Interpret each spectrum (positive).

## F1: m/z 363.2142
strong (>30%): 363.2146 [C19H32NaO5+ precursor]
medium (5-30%): 67.0547 [C5H7+] 235.1307 [C12H20NaO3+ (C7H12O2 lost)] 237.1099 [C11H18NaO4+ (C8H14O lost)]
C19H32NaO5+; most likely C19H32O5 as [M+Na]+. No structure assigned. (p = 0.86). It comes off at 6.2 min.

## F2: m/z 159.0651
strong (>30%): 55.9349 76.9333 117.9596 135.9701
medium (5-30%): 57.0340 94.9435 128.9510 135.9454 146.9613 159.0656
C7H11O4+; most likely C7H10O4 as [M+H]+. No structure assigned. Much of the strong signal is not assigned to this ion. It comes off at 6.2 min.

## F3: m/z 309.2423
strong (>30%): 67.0547 [C5H7+] 71.0858 [C5H11+] 81.0702 [C6H9+] 93.0700 [C7H9+] 97.1013 [C7H13+] 99.0809 [C6H11O+] 107.0856 [C8H11+] 109.1012 [C8H13+] 151.1121 [C10H15O+ (C9H18O2 lost)] 277.2161 [C18H29O2+ (CH4O lost)]
A weak lead: FA 18:3;O methyl ester, C19H32O3, [M+H]+. (p = 0.63). It comes off at 6.2 min.

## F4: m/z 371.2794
strong (>30%): 67.0546 [C5H7+] 81.0701 [C6H9+] 95.0856 [C7H11+] 97.1013 [C7H13+] 107.0857 [C8H11+] 109.1015 [C8H13+] 135.1166 [C10H15+] 261.2224 [C18H29O+ (C3H10O4 lost)] 279.2312 [C18H31O2+ (C3H8O3 lost)] 353.2701 [C21H37O4+ (H2O lost)]
Composition C21H39O5+; not identified further. (p = 0.99). It comes off at 6.3 min.

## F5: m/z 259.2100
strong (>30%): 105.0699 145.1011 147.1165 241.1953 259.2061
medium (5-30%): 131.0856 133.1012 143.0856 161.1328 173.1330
Formula: undetermined. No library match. It comes off at 6.3 min.

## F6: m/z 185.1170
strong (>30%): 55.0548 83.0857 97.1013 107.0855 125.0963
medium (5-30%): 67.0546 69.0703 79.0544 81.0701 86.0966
Precursor loses C2H4O2 to 125.0963. Fragments with one fitting formula: 125.0963 C8H13O+, 107.0855 C8H11+, 97.1013 C7H13+, 83.0857 C6H11+, 81.0701 C6H9+, 79.0544 C6H7+, 69.0703 C5H9+, 67.0546 C5H7+, 55.0548 C4H7+. Formula: undetermined. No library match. It comes off at 6.4 min.

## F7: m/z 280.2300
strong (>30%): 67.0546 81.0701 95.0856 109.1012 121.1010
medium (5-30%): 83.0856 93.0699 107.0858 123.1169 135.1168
Fragments with one fitting formula: 67.0546 C5H7+. Formula: undetermined. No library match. It comes off at 6.4 min.

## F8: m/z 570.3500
strong (>30%): 104.1070 [C5H14NO+]
medium (5-30%): 81.0701 [C6H9+] 86.0966 [C5H12N+] 146.9819 [C2H5NaO4P+] 184.0734 328.0644 369.3484 385.2733 470.2752 511.2791 [C25H45NaO7P+ (C3H9N lost)]
C28H54NNaO7P+; most likely C28H54NO7P as [M+Na]+. No structure assigned. Likely class: Glycerophospholipids. (p = 0.87). It comes off at 6.5 min.

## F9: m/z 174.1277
strong (>30%): 174.1277 [C12H16N+ precursor]
medium (5-30%): 91.0545 [C7H7+ (C5H9N lost)] 118.0650 [C8H8N+ (C4H8 lost)] 119.0858 [C9H11+ (C3H5N lost)] 131.0856 [C10H11+ (C2H5N lost)] 132.0808 [C9H10N+ (C3H6 lost)] 159.1044 [C11H13N+•]
weak (<5%): 95.0855 [C7H11+ (C5H5N lost)] 105.0698 [C8H9+ (C4H7N lost)] 145.0884 [C10H11N+•]
C12H16N+; most likely C12H15N as [M+H]+. No structure assigned. (p = 0.86). It comes off at 6.5 min.
Ranked candidates for C12H15N [M+H]+: 2,2,4-Trimethyl-1,2-dihydroquinoline, CC1=CC(C)(C)Nc2ccccc21 48%; C=C(C)C1CC=C(C)C(=CC#N)C1 5%; 2-methyl-3-[(Z)-prop-1-enyl]-5,6-dihydro-1H-indole, CC=Cc1c(C)[nH]c2c1=CCCC=2 4%; something else 43%

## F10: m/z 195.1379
strong (>30%): 58.0656 81.0701 [C6H9+ (C6H10O2 lost)] 93.0699 [C7H9+ (C5H10O2 lost)] 135.0441
medium (5-30%): 67.0546 [C5H7+ (C7H12O2 lost)] 95.0856 [C7H11+ (C5H8O2 lost)] 107.0857 [C8H11+ (C4H8O2 lost)] 113.9638 135.1169 [C10H15+ (C2H4O2 lost)] 195.1384 [C12H19O2+ precursor]
Composition C12H19O2+; not identified further. (p = 1.00). It comes off at 6.5 min.

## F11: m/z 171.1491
strong (>30%): 72.0447 [C3H6NO+ (C6H13N lost)] 89.0710 [C3H9N2O+ (C6H10 lost)] 148.9772 171.1493 [C9H19N2O+ precursor]
medium (5-30%): 55.0547 [C4H7+ (C5H12N2O lost)] 83.0857 [C6H11+ (C3H8N2O lost)] 89.9400 107.9505 125.9610 130.9665
C9H19N2O+; most likely C9H18N2O as [M+H]+. No structure assigned. (p = 0.87). It comes off at 6.5 min.
Ranked candidates for C9H18N2O [M+H]+: 3-Cyclohexyl-1,1-dimethylurea, CN(C)C(=O)NC1CCCCC1 28%; something else 72%

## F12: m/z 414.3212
strong (>30%): 119.0857 [C9H11+] 414.3216 [C23H44NO5+ precursor]
medium (5-30%): 60.0448 [C2H6NO+] 67.0545 [C5H7+] 81.0701 [C6H9+] 83.0856 [C6H11+] 95.0858 [C7H11+] 135.1163 [C10H15+] 142.1593 [C9H20N+] 280.2623
Ion formula probably C23H44NO5+. (p = 0.71). It comes off at 6.5 min.

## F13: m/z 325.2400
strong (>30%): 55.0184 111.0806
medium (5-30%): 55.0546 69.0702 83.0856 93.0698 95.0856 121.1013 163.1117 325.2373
Fragments with one fitting formula: 121.1013 C9H13+, 111.0806 C7H11O+, 95.0856 C7H11+, 93.0698 C7H9+, 83.0856 C6H11+, 69.0702 C5H9+, 55.0546 C4H7+, 55.0184 C3H3O+. Formula: undetermined. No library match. It comes off at 6.6 min.

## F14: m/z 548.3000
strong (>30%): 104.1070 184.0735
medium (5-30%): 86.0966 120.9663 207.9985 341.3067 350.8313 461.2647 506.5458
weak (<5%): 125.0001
Fragments with one fitting formula: 104.1070 C5H14NO+, 86.0966 C5H12N+. Candidate ion formulas, none certain: C26H47NO9P+ (score 0.22, explains 82%). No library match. It comes off at 6.6 min.

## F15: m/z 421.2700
strong (>30%): 155.0105 [C3H8O5P+]
medium (5-30%): 57.0702 [C4H9+] 67.0549 [C5H7+] 71.0858 [C5H11+] 81.0702 [C6H9+] 85.1014 [C6H13+] 95.0855 [C7H11+] 98.9841 [H4O4P+] 183.0414 [C5H12O5P+] 308.3728
Ion formula probably C21H42O6P+. (p = 0.74). It comes off at 6.7 min.
Ranked candidates for C21H41O6P [M+H]+: CPA(18:0/0:0), CCCCCCCCCCCCCCCCCC(=O)OCC1COP(=O)(O)O1 41%; something else 59%

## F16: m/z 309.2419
strong (>30%): 67.0546 [C5H7+] 81.0701 [C6H9+] 93.0700 [C7H9+] 277.2161 [C18H29O2+ (CH4O lost)]
medium (5-30%): 71.0859 [C5H11+] 95.0855 [C7H11+] 99.0806 [C6H11O+] 107.0854 [C8H11+] 125.0965 [C8H13O+ (C11H20O2 lost)] 309.2422 [C19H33O3+ precursor]
A weak lead: FA 18:3;O methyl ester, C19H32O3, [M+H]+. (p = 0.63). It comes off at 6.7 min.

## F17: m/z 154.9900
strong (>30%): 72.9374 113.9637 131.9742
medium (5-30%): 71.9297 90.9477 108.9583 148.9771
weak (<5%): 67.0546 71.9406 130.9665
Reads as inorganic or metal-containing ion. (p = 0.80). It comes off at 6.7 min.

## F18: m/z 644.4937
strong (>30%): 89.0598 [C4H9O2+] 133.0862 [C6H13O3+]
medium (5-30%): 87.0441 [C4H7O2+] 177.1124 [C8H17O4+]
weak (<5%): 131.0706 131.9053 251.8760 413.7409 454.6737 459.2814 [C20H43O11+ (C12H27N lost)]
C32H70NO11+; most likely C32H66O11 as [M+NH4]+. No structure assigned. Likely class: Organooxygen compounds. (p = 0.89). It comes off at 6.8 min.
Ranked candidates for C32H66O11 [M+NH4]+: CCCCCCCCCCCCOCCOCCOCCOCCOCCOCCOCCOCCOCCOCCO 37%; CC(C)CC(C)CC(CC(C)C)OCCOCCOCCOCCOCCOCCOCCOCCOCCOCCO 6%; CCCCCCCCCCC(C)OCCOCCOCCOCCOCCOCCOCCOCCOCCOCCO (in silico) 4%; something else 53%

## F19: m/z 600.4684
strong (>30%): 89.0598 [C4H9O2+] 133.0861 [C6H13O3+]
medium (5-30%): 177.1119 [C8H17O4+] 415.2542 [C18H39O10+ (C12H27N lost)]
weak (<5%): 86.0965 87.0442 107.0707 153.9298 184.0736 255.8614
Likely Polidocanol, CCCCCCCCCCCCOCCOCCOCCOCCOCCOCCOCCOCCOCCO or a close isomer (C30H62O10, [M+NH4]+). Likely class: Organooxygen compounds. (p = 0.85). It comes off at 6.8 min.
Ranked candidates for C30H62O10 [M+NH4]+: Polidocanol, CCCCCCCCCCCCOCCOCCOCCOCCOCCOCCOCCOCCOCCO 85%; something else 15%

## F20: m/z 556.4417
strong (>30%): 89.0598 [C4H9O2+] 133.0861 [C6H13O3+]
medium (5-30%): 177.1127 [C8H17O4+] 371.2263 [C16H35O9+ (C12H27N lost)]
weak (<5%): 87.0439 280.1252 336.8096
Likely Octaethylene glycol monododecyl ether, CCCCCCCCCCCCOCCOCCOCCOCCOCCOCCOCCOCCO or a close isomer (C28H58O9, [M+NH4]+). (p = 0.75). It comes off at 6.8 min.
Ranked candidates for C28H58O9 [M+NH4]+: Octaethylene glycol monododecyl ether, CCCCCCCCCCCCOCCOCCOCCOCCOCCOCCOCCOCCO 75%; something else 25%

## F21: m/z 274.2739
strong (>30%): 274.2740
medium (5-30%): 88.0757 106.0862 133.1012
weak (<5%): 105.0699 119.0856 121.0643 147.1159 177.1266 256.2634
Composition C16H36NO2+; not identified further. It comes off at 6.8 min.

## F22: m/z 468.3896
strong (>30%): 89.0598 133.0859 283.1747 [C12H27O7+ (C12H27N lost)]
medium (5-30%): 62.0604 177.1123
weak (<5%): 57.0705 75.0443 293.1345 387.6728 396.7739
C24H54NO7+; most likely C24H50O7 as [M+NH4]+. No structure assigned. Likely class: Organooxygen compounds. (p = 0.88). It comes off at 6.8 min.
Ranked candidates for C24H50O7 [M+NH4]+: Hexaethylene glycol monododecyl ether, CCCCCCCCCCCCOCCOCCOCCOCCOCCOCCO 15%; CCCCCCCCCCC(C)OCCOCCOCCOCCOCCOCCO (in silico) 5%; CCCCCCCC(CCCC)OCCOCCOCCOCCOCCOCCO 4%; something else 76%

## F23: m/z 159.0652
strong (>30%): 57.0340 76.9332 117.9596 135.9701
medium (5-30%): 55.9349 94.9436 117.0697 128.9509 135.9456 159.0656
C7H11O4+; most likely C7H10O4 as [M+H]+. No structure assigned. Much of the strong signal is not assigned to this ion. It comes off at 6.9 min.

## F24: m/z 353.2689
strong (>30%): 67.0546 [C5H7+] 81.0701 [C6H9+] 93.0701 [C7H9+] 95.0856 [C7H11+] 107.0856 [C8H11+] 109.1013 [C8H13+] 121.1012 [C9H13+] 135.1168 [C10H15+] 261.2212 [C18H29O+ (C3H8O3 lost)] 353.2680 [C21H37O4+ precursor]
A weak lead: MG 18:3, C21H36O4, [M+H]+. (p = 0.57). It comes off at 6.9 min.

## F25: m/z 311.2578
strong (>30%): 69.0702 [C5H9+] 81.0701 [C6H9+] 83.0857 [C6H11+] 95.0856 [C7H11+] 97.1013 [C7H13+] 121.1013 [C9H13+ (C10H22O3 lost)] 311.2577 [C19H35O3+ precursor]
medium (5-30%): 55.0548 [C4H7+] 67.0546 [C5H7+] 135.1167 [C10H15+ (C9H20O3 lost)]
C19H35O3+; most likely C19H36O4 as [M+H-H2O]+. No structure assigned. Likely class: Glycerolipids. (p = 0.89). It comes off at 6.9 min.

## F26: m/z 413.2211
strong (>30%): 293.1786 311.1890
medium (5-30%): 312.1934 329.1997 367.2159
Precursor loses CH2O2 to 367.2159. Candidate ion formulas, none certain: C19H33N4O4S+ (score 0.33, explains 92%). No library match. It comes off at 6.9 min.

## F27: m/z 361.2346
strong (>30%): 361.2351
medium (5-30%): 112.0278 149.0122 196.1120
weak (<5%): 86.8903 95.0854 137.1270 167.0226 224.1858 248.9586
Ion formula probably C20H34NaO4+. This scan alone may not settle the call. It comes off at 6.9 min.

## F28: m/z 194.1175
strong (>30%): 135.0441 [C8H7O2+ (C3H9N lost)] 194.1176 [C11H16NO2+ precursor]
medium (5-30%): 58.0656 [C3H8N+ (C8H8O2 lost)]
weak (<5%): 81.0700 107.0494 [C7H7O+ (C4H9NO lost)] 136.0473 148.9770
[M]+ of C11H16NO2; best candidate, uncertain: (4-carboxyphenyl)methyl-trimethylazanium, C[N+](C)(C)Cc1ccc(C(=O)O)cc1. (p = 0.58). It comes off at 7.0 min.
Ranked candidates for C11H16NO2 [M]+: (4-carboxyphenyl)methyl-trimethylazanium, C[N+](C)(C)Cc1ccc(C(=O)O)cc1 58%; (3-carboxyphenyl)methyl-trimethylazanium, C[N+](C)(C)Cc1cccc(C(=O)O)c1 6%; something else 36%

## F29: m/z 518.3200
strong (>30%): 104.1069 [C5H14NO+] 459.2489 [C21H41NaO7P+ (C3H9N lost)]
medium (5-30%): 66.9982 86.0964 [C5H12N+] 90.9766 100.1025 146.9818 [C2H5NaO4P+] 281.0024
Likely the lipid LPC 16:0 (C24H50NO7P, [M+Na]+). (p = 0.72). It comes off at 7.0 min.

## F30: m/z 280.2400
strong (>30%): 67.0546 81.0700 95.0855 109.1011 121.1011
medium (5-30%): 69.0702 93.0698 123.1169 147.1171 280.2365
Ion formula probably C16H35KN+. Another ion of the same compound would help confirm this. It comes off at 7.0 min.

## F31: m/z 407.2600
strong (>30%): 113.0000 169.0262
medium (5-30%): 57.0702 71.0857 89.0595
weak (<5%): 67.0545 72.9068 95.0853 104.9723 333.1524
Fragments with one fitting formula: 89.0595 C4H9O2+, 71.0857 C5H11+, 57.0702 C4H9+. Formula: undetermined. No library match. It comes off at 7.0 min.

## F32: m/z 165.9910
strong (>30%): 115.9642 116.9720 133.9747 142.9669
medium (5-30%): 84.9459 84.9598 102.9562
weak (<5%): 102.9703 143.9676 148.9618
Reads as inorganic or metal-containing ion. (p = 0.80). It comes off at 7.0 min.

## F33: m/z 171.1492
strong (>30%): 72.0447 [C3H6NO+ (C6H13N lost)] 89.0710 [C3H9N2O+ (C6H10 lost)] 171.1494 [C9H19N2O+ precursor]
medium (5-30%): 55.0547 [C4H7+ (C5H12N2O lost)] 56.9652 83.0858 [C6H11+ (C3H8N2O lost)] 125.9610 130.9664 148.9772 149.0124
[M+H]+ of C9H18N2O; best candidate, uncertain: 3-Cyclohexyl-1,1-dimethylurea, CN(C)C(=O)NC1CCCCC1. (p = 0.57). It comes off at 7.0 min.
Ranked candidates for C9H18N2O [M+H]+: 3-Cyclohexyl-1,1-dimethylurea, CN(C)C(=O)NC1CCCCC1 57%; something else 43%

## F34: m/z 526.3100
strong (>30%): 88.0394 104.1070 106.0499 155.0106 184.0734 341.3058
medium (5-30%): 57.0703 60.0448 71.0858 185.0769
Fragments with one fitting formula: 106.0499 C3H8NO3+, 104.1070 C5H14NO+, 88.0394 C3H6NO2+, 71.0858 C5H11+, 60.0448 C2H6NO+, 57.0703 C4H9+. Formula: undetermined. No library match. It comes off at 7.0 min.

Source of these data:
Organism or sample type: Mus musculus
Acquired on: Q Exactive
Sample metadata: method: reverse phase C18, positive ESI, Q Exactive; extract: methanol-water (1:1); material: ileum
Dataset: ABX 3D Mouse Plates 1-16
Tags: 3DMouse
